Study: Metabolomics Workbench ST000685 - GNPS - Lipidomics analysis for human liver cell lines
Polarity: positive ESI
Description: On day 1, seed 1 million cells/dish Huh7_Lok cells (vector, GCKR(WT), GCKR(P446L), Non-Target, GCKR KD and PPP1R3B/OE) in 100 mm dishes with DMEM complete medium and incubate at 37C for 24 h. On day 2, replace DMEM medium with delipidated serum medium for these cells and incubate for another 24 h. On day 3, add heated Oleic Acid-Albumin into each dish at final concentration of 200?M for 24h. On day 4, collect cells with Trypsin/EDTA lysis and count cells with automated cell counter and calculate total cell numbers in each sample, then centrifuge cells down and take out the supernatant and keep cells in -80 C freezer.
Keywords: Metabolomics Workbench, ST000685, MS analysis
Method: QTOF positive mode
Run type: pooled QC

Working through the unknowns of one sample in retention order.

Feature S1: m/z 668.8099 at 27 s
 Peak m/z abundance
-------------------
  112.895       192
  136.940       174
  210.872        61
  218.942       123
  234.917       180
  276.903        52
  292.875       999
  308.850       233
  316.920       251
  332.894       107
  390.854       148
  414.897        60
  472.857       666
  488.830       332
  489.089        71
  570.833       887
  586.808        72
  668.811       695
Reads as inorganic or metal-containing ion.

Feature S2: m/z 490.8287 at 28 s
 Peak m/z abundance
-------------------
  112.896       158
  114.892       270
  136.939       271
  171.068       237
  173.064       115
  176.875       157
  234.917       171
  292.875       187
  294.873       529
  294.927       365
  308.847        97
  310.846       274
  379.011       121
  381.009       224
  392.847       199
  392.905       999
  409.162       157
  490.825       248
Reads as inorganic or metal-containing ion.

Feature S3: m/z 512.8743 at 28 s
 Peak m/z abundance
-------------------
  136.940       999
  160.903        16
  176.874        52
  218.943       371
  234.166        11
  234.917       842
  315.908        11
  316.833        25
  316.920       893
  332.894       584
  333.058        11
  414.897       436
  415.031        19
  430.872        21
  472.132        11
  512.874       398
Reads as inorganic or metal-containing ion.

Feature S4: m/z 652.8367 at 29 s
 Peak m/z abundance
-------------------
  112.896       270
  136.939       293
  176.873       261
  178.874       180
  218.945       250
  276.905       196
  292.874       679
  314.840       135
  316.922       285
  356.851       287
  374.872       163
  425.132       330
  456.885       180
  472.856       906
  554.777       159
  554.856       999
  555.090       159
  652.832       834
Reads as inorganic or metal-containing ion.

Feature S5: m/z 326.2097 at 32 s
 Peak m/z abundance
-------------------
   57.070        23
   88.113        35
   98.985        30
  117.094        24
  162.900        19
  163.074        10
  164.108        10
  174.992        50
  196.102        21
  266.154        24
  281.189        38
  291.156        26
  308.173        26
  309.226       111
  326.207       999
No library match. Formula: undetermined. Losses from the precursor: CH3NO to 281.189. Fragments with one fitting formula: 164.108 C10H14NO+, 88.113 C5H14N+, 57.070 C4H9+.

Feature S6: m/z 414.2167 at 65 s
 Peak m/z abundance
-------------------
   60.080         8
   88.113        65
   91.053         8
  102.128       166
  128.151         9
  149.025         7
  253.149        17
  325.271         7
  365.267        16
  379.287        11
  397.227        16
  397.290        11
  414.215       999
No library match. Tentative formulas, best first: C17H38NO6P2+ (62% of fragment height). Fragments with one fitting formula: 102.128 C6H16N+, 88.113 C5H14N+, 60.080 C3H10N+.

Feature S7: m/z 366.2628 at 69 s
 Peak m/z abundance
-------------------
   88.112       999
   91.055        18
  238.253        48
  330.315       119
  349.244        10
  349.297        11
Best ion formula, uncertain: C21H36NO4+.
Peak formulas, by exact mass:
m/z 238.253 C16H32N+
m/z 88.112 C5H14N+

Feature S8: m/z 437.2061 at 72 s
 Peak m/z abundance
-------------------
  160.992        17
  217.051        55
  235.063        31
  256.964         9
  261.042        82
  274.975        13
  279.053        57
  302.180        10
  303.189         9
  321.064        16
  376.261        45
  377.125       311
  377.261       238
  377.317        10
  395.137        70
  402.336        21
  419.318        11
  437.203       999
Best ion formula, uncertain: C18H39KO7P+. Another ion of the same compound would help confirm this.

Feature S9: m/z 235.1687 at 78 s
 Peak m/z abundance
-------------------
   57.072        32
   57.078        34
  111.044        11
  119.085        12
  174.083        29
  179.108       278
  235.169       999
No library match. Tentative formulas, best first: C15H23O2+ (58% of fragment height).

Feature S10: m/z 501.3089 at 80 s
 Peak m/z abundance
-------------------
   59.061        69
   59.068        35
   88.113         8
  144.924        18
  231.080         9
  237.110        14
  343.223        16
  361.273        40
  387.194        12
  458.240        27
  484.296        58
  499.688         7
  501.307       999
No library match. Formula: undetermined. Fragments with one fitting formula: 88.113 C5H14N+, 59.061 C2H7N2+.

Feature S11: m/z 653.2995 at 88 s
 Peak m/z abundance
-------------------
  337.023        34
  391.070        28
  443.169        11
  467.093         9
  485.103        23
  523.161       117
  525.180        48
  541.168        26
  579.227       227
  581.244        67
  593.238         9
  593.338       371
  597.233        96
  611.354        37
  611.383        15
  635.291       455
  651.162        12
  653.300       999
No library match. Formula: undetermined. Losses from the precursor: H2O to 635.291, C4H8 to 597.233.

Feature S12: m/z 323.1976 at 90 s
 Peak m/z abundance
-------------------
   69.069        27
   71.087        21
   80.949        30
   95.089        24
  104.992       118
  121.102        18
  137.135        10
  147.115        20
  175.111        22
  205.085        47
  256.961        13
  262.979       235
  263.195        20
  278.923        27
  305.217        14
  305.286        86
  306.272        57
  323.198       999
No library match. Formula: undetermined. Fragments with one fitting formula: 121.102 C9H13+, 69.069 C5H9+.

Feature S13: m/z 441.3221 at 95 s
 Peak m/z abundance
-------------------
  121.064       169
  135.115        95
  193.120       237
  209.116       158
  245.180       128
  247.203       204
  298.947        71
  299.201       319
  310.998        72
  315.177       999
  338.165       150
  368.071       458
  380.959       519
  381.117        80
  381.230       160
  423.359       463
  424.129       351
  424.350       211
Ion formula C25H45O6+; adduct and structure open. Another ion of the same compound would help confirm this.

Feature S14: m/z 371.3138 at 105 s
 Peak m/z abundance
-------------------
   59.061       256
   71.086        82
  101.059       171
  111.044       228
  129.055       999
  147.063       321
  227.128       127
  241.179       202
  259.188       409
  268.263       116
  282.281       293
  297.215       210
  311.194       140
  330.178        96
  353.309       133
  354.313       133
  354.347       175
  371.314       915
Ion formula C22H43O4+; adduct and structure open. This scan alone may not settle the call.

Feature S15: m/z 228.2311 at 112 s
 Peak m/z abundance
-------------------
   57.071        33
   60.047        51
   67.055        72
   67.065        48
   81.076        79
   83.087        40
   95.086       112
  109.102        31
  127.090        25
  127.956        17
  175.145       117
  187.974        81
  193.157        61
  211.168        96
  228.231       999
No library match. Formula: undetermined. Fragments with one fitting formula: 57.071 C4H9+.

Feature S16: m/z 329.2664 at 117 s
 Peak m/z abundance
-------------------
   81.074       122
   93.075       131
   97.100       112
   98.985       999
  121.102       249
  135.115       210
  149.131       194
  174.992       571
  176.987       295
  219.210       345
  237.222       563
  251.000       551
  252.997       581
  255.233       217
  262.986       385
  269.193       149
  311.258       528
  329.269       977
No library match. Formula: undetermined. Fragments with one fitting formula: 121.102 C9H13+, 97.100 C7H13+.

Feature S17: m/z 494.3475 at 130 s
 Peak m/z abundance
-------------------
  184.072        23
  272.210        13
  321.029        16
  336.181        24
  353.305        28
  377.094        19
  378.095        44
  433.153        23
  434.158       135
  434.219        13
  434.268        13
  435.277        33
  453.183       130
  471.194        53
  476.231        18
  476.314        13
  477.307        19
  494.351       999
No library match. Formula: undetermined.

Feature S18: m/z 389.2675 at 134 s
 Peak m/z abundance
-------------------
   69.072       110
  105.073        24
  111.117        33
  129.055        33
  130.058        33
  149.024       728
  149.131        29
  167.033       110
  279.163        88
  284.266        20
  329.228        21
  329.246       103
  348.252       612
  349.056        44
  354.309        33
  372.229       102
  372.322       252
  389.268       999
Ion C24H37O4+, likely [M+H]+ of C24H36O4; structure open.

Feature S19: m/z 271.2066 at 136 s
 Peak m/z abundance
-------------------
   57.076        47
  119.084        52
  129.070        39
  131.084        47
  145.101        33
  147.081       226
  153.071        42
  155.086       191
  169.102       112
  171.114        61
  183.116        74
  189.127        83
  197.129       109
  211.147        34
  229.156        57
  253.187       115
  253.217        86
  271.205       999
Best ion formula, uncertain: C19H27O+.
Peak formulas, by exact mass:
m/z 271.205 precursor
m/z 211.147 C16H19+
m/z 189.127 C13H17O+
m/z 183.116 C14H15+
m/z 169.102 C13H13+
m/z 155.086 C12H11+
m/z 147.081 C10H11O+
m/z 145.101 C11H13+
m/z 131.084 C10H11+
m/z 129.070 C10H9+

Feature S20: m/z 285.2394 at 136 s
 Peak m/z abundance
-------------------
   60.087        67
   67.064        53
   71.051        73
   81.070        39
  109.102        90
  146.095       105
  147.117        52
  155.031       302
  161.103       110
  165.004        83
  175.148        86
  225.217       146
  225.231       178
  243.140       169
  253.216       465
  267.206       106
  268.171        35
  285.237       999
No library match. Formula: undetermined. Losses from the precursor: C2H4O2 to 225.217. Fragments with one fitting formula: 109.102 C8H13+, 81.070 C6H9+.

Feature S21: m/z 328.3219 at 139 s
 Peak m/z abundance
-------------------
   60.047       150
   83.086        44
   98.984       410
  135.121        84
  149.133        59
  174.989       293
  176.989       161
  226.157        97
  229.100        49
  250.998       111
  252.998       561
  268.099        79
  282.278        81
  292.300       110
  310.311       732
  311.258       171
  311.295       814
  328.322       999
Ion formula C20H42NO2+; adduct and structure open.

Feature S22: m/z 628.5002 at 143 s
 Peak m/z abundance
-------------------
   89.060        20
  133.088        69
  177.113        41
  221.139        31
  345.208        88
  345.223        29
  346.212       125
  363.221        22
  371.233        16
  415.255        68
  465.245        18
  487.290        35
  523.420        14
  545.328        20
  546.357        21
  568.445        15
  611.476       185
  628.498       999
Best ion formula, uncertain: C32H70NO10+.
Peak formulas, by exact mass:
m/z 628.498 precursor
m/z 611.476 C32H67O10+
m/z 568.445 C29H62NO9+
m/z 523.420 C28H59O8+
m/z 415.255 C18H39O10+
m/z 221.139 C10H21O5+
m/z 177.113 C8H17O4+
m/z 89.060 C4H9O2+

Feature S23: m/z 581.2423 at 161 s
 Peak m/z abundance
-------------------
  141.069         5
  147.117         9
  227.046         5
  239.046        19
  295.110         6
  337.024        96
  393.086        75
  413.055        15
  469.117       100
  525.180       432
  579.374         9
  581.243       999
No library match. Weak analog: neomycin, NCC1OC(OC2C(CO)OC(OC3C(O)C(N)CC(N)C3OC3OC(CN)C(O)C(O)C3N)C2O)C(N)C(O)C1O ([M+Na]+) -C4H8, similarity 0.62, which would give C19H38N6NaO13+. Tentative formulas, best first: C23H42NaO15+ (96% of fragment height). Losses from the precursor: C4H8 to 525.180.

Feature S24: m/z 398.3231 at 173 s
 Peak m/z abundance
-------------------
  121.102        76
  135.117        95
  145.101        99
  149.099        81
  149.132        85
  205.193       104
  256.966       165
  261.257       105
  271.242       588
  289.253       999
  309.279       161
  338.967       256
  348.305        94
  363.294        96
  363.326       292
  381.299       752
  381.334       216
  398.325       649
Ion C23H44NO4+, likely [M+NH4]+ of C23H40O4; structure open. Likely class: Glycerolipids.
Peak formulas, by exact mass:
m/z 398.325 precursor
m/z 381.299 C23H41O4+
m/z 309.279 C20H37O2+
m/z 289.253 C20H33O+
m/z 271.242 C20H31+
m/z 261.257 C19H33+
m/z 205.193 C15H25+
m/z 149.132 C11H17+
m/z 145.101 C11H13+
m/z 135.117 C10H15+
m/z 121.102 C9H13+

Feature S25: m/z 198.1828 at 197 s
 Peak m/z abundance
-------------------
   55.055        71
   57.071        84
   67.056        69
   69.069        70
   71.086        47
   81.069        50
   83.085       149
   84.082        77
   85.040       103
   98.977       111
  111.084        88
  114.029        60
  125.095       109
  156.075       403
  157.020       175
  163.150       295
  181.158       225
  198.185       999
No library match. Formula: undetermined. Fragments with one fitting formula: 83.085 C6H11+, 69.069 C5H9+.
